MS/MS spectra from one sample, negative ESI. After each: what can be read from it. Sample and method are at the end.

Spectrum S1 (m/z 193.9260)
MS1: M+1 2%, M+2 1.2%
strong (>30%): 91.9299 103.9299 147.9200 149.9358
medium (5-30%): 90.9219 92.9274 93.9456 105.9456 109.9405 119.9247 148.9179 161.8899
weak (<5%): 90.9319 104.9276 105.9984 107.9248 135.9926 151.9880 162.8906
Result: Likely inorganic or metal-containing ion. Elutes at 21.2 min. Energy setting: 21.5.

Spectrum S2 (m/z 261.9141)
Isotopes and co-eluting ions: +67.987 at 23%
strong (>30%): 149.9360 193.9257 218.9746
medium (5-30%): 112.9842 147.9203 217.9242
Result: Likely inorganic or metal-containing ion. Elutes at 21.2 min. Energy setting: 21.5.

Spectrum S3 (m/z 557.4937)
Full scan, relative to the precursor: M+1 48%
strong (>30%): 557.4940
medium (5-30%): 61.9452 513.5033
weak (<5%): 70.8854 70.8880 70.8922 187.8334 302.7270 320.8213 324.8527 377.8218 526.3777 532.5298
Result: Precursor loses CO2 to 513.5033. Best ion formula, uncertain: C37H65O3-. This scan alone may not settle the call. Elutes at 21.2 min. Energy setting: 21.5.

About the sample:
Organism or sample type: Solanum lycopersicum
MS platform: Thermo Q Exactive Plus Orbitrap
Run details: extract: isopropanol/chloroform/methanol lipid extraction; strain: Moneymaker; method: C30 reversed phase, negative mode; material: roots; treatment: hypoxia (48 h waterlogging); chromatography: Reversed phase; Thermo Accucore C30 (150 x 2.1mm,2.6um)
Title: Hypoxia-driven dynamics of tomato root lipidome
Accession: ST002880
